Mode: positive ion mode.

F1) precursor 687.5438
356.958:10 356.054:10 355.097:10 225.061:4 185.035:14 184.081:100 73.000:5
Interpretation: Tentative composition C38H76N2O6P+. Retention time: 21.8 min.

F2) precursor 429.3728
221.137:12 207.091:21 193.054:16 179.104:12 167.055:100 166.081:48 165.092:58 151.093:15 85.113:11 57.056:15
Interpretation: Tentative composition C29H49O2+. This scan alone may not settle the call. Much of the strong signal is not assigned to this ion. Retention time: 21.9 min.

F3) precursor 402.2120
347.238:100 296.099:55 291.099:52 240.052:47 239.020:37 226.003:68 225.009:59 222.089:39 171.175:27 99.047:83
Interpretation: Tentative composition C19H32NO8+. Much of the strong signal is not assigned to this ion. Retention time: 21.9 min.

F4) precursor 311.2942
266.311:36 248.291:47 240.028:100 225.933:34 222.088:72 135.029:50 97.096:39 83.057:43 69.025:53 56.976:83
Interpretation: Tentative composition C20H39O2+. Much of the strong signal is not assigned to this ion. Retention time: 21.9 min.

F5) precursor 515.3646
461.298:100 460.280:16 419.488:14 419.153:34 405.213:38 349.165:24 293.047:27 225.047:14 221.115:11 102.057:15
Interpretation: Composition C32H52O3P+; not identified further. This scan alone may not settle the call. Much of the strong signal is not assigned to this ion. Retention time: 21.9 min.

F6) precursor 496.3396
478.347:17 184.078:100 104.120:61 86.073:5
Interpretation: Tentative composition C24H51NO7P+. Much of the strong signal is not assigned to this ion. Retention time: 21.9 min.

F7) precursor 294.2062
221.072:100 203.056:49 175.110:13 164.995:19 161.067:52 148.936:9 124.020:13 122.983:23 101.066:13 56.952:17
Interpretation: Tentative composition C17H28NO3+. Much of the strong signal is not assigned to this ion. Retention time: 21.9 min.

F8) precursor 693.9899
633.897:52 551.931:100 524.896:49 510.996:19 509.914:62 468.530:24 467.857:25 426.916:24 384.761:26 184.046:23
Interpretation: Reads as inorganic or metal-containing ion. Retention time: 21.9 min.

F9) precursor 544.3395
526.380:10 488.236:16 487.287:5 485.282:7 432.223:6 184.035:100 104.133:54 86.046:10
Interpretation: Tentative composition C26H52NNaO7P+. This ion alone may not settle the call. Retention time: 21.8 min.

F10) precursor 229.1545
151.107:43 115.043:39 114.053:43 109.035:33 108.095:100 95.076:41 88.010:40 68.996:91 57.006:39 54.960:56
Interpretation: Tentative composition C11H21N2O3+. This scan alone may not settle the call. Retention time: 21.9 min.

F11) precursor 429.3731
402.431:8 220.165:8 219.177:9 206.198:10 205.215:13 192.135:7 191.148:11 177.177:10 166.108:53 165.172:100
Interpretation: Composition C29H49O2+; not identified further. This scan alone may not settle the call. Much of the strong signal is not assigned to this ion. Retention time: 21.9 min.

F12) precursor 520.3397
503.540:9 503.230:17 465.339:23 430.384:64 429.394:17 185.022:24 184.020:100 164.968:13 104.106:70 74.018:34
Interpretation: Composition C26H51NO7P+; not identified further. This scan alone may not settle the call. Much of the strong signal is not assigned to this ion. Retention time: 21.9 min.

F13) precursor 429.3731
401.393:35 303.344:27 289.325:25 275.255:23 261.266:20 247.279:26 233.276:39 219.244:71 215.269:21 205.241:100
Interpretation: Composition C29H49O2+; not identified further. This scan alone may not settle the call. Much of the strong signal is not assigned to this ion. Retention time: 21.9 min.

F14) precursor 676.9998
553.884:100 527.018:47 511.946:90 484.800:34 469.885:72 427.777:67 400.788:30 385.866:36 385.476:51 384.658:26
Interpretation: Reads as inorganic or metal-containing ion. Retention time: 21.8 min.

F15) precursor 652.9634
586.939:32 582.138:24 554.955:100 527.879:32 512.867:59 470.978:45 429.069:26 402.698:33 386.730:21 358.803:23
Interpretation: Reads as inorganic or metal-containing ion. Retention time: 21.9 min.

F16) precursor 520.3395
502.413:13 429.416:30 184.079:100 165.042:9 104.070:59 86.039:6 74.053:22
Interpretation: Tentative composition C26H51NO7P+. This scan alone may not settle the call. Much of the strong signal is not assigned to this ion. Retention time: 21.9 min.

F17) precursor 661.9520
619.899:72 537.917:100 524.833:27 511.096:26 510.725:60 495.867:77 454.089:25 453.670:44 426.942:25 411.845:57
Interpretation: Reads as inorganic or metal-containing ion. Retention time: 21.9 min.

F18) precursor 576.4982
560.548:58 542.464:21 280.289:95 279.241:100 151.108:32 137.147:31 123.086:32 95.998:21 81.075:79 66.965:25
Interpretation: Composition C36H66NO4+; not identified further. This scan alone may not settle the call. Much of the strong signal is not assigned to this ion. Retention time: 21.8 min.

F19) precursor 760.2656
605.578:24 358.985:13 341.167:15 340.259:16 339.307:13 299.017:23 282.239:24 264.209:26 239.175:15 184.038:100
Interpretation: Tentative composition C33H46NO19+. This scan alone may not settle the call. Retention time: 21.9 min.
Peaks:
- 184.038 = C11H6NO2+

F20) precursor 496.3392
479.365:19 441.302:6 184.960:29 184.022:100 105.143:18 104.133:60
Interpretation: Tentative composition C24H51NO7P+. This scan alone may not settle the call. Much of the strong signal is not assigned to this ion. Retention time: 21.9 min.

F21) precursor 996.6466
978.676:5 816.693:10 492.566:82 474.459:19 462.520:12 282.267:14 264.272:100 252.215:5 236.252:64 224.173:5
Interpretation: Tentative composition C50H94NO18+. Retention time: 21.9 min.

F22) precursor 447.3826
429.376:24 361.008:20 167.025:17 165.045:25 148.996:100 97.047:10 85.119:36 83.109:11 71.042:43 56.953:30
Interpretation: Tentative composition C29H51O3+. This scan alone may not settle the call. Much of the strong signal is not assigned to this ion. Retention time: 21.9 min.

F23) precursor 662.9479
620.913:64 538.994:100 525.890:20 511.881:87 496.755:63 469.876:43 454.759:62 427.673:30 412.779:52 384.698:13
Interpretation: Reads as inorganic or metal-containing ion. Retention time: 21.8 min.

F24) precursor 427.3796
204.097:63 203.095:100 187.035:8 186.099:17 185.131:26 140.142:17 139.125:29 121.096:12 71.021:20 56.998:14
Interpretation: Tentative composition C26H51O4+. This scan alone may not settle the call. Much of the strong signal is not assigned to this ion. Retention time: 21.8 min.

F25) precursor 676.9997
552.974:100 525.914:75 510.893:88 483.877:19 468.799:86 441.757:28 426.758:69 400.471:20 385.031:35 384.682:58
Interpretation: Reads as inorganic or metal-containing ion. Retention time: 21.8 min.

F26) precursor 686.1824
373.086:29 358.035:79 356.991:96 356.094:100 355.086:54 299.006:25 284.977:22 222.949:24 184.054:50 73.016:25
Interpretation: Reads as siloxane background ion. This scan alone may not settle the call. Retention time: 21.9 min.

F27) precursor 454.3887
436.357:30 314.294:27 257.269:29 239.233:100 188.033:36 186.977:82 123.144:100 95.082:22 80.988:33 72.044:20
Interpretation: Composition C27H52NO4+; not identified further. This scan alone may not settle the call. Much of the strong signal is not assigned to this ion. Retention time: 21.8 min.

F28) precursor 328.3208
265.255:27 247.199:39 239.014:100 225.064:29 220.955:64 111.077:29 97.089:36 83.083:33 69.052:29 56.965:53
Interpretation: Tentative composition C20H42NO2+. Much of the strong signal is not assigned to this ion. Retention time: 21.9 min.

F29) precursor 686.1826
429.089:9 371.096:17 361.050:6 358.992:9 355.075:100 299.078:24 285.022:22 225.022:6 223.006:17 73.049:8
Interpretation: Reads as siloxane background ion. This scan alone may not settle the call. Retention time: 21.8 min.

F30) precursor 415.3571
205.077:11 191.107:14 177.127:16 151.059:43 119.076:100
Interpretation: Composition C28H47O2+; not identified further. This scan alone may not settle the call. Much of the strong signal is not assigned to this ion. Retention time: 21.9 min.

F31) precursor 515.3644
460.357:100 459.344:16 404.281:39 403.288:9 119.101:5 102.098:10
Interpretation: Composition C32H52O3P+; not identified further. This scan alone may not settle the call. Much of the strong signal is not assigned to this ion. Retention time: 21.8 min.

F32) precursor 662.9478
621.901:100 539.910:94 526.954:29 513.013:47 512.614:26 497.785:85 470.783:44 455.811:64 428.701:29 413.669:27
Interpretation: Reads as inorganic or metal-containing ion. Retention time: 21.9 min.

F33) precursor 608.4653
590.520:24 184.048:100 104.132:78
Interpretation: Tentative composition C32H67NO7P+. This scan alone may not settle the call. Retention time: 21.9 min.

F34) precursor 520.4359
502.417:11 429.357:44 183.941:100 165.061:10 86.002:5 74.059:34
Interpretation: Tentative composition C32H58NO4+. Retention time: 21.9 min.

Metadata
Organism: Homo sapiens
MS platform: Orbitrap Eclipse
Study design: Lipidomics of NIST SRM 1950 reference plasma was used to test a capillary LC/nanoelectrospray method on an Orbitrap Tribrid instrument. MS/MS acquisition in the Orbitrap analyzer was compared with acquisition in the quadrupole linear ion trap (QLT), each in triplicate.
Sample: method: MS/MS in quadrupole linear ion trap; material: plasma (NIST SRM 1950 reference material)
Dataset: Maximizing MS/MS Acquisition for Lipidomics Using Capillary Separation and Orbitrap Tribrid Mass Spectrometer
